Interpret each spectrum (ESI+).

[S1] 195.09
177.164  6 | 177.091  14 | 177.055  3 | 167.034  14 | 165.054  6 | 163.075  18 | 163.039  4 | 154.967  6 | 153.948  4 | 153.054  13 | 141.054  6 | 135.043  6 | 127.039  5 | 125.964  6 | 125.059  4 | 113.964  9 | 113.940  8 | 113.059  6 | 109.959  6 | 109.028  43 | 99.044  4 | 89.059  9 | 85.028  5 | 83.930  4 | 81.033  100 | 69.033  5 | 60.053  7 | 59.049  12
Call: Low-mass fragments fit 89.059 C4H9O2+, 59.049 C3H7O+. No confident formula. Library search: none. Retention time: 214 s.

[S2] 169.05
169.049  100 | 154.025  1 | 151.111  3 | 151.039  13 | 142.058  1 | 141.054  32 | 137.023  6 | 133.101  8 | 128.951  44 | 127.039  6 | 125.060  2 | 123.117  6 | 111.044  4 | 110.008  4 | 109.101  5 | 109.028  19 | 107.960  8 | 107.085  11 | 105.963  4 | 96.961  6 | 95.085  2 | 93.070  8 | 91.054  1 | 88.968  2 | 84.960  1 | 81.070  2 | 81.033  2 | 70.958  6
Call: Low-mass fragments fit 93.070 C7H9+. No confident formula. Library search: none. Retention time: 233 s.

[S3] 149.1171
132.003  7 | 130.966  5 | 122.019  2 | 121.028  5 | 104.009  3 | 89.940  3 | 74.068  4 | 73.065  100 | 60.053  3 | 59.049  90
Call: Low-mass fragments fit 59.049 C3H7O+. No confident formula. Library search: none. Retention time: 200 s.

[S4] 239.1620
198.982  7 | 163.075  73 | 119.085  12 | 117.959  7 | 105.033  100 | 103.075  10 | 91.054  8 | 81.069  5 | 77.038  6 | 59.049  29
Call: Low-mass fragments fit 119.085 C9H11+, 91.054 C7H7+, 77.038 C6H5+, 59.049 C3H7O+. No confident formula. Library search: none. Retention time: 217 s.

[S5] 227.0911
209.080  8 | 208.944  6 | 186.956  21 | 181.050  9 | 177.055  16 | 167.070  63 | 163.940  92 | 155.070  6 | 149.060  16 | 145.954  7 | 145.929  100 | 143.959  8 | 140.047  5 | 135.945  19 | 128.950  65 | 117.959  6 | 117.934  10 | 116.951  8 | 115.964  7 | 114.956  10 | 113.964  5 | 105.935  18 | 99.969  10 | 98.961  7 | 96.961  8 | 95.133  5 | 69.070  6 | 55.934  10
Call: Low-mass fragments fit 69.070 C5H9+. No confident formula. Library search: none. Retention time: 228 s.

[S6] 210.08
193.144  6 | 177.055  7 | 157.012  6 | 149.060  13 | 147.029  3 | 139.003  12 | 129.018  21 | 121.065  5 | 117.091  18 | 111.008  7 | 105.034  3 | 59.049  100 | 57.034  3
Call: Low-mass fragments fit 59.049 C3H7O+. No confident formula. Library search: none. Retention time: 202 s.

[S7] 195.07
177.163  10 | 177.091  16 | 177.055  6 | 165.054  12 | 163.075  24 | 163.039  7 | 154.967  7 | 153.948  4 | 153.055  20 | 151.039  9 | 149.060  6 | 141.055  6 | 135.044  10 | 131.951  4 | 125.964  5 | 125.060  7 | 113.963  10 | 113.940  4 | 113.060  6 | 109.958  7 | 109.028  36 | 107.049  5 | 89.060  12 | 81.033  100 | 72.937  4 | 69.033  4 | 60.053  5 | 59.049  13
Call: Low-mass fragments fit 89.060 C4H9O2+, 59.049 C3H7O+. No confident formula. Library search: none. Retention time: 208 s.

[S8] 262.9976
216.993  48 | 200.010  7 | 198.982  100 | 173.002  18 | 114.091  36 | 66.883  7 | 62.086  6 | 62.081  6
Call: No confident formula. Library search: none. Retention time: 195 s.

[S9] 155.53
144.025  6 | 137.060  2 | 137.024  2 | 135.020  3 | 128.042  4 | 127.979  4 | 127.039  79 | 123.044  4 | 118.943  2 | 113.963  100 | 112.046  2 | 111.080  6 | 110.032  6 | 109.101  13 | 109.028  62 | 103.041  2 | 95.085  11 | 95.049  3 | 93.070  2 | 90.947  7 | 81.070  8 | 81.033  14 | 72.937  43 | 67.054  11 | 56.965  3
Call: No confident formula. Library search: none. Retention time: 200 s.

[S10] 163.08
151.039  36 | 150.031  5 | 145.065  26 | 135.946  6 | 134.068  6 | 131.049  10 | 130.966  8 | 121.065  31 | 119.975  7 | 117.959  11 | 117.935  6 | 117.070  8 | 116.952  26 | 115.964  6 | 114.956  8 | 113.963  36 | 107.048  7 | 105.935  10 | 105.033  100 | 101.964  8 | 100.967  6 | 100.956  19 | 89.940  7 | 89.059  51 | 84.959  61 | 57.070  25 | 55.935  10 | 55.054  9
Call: Low-mass fragments fit 89.059 C4H9O2+, 57.070 C4H9+, 55.054 C4H7+. No confident formula. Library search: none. Retention time: 200 s.

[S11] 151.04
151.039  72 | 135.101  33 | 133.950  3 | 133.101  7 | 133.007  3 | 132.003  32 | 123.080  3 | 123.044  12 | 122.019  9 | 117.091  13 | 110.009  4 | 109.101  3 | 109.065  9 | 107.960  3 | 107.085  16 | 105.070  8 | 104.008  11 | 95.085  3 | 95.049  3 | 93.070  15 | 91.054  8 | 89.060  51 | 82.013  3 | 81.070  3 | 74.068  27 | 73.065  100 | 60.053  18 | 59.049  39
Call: Low-mass fragments fit 91.054 C7H7+, 89.060 C4H9O2+. No confident formula. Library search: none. Retention time: 200 s.

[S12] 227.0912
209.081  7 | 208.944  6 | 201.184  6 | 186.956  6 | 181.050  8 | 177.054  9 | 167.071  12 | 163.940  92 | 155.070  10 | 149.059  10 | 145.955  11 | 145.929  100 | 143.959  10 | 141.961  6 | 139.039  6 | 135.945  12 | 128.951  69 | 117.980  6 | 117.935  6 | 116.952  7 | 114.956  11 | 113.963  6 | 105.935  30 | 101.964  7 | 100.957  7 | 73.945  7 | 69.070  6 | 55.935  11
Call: Low-mass fragments fit 69.070 C5H9+. No confident formula. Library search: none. Retention time: 195 s.

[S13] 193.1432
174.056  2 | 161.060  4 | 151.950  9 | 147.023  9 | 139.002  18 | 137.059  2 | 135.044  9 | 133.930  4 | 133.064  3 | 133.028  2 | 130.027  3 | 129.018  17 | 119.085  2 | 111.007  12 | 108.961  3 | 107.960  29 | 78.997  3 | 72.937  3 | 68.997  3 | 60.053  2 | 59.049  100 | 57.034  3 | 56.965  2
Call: Low-mass fragments fit 59.049 C3H7O+. No confident formula. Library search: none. Retention time: 196 s.

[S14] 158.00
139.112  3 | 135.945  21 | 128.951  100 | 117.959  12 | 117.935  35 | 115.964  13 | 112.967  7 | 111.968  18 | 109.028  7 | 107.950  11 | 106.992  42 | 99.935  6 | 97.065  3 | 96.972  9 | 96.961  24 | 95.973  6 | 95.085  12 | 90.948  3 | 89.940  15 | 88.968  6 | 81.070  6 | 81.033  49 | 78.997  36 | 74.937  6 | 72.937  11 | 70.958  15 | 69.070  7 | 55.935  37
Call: Reads as inorganic or metal-containing ion. Retention time: 228 s.

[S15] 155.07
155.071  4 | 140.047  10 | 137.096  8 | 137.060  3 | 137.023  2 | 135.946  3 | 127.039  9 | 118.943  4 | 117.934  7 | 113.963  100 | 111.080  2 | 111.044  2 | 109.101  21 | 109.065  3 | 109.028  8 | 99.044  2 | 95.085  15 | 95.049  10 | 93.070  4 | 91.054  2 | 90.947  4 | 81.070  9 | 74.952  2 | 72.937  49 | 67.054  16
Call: Low-mass fragments fit 95.085 C7H11+, 81.070 C6H9+, 67.054 C5H7+. No confident formula. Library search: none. Retention time: 228 s.

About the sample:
The study covers: Bacteria, Fungi
Acquired on: Q Exactive Plus
Method: reverse phase LC-MS/MS, Q Exactive Plus
Extract: 50% methanol soak
Material: wood shavings extract
Project: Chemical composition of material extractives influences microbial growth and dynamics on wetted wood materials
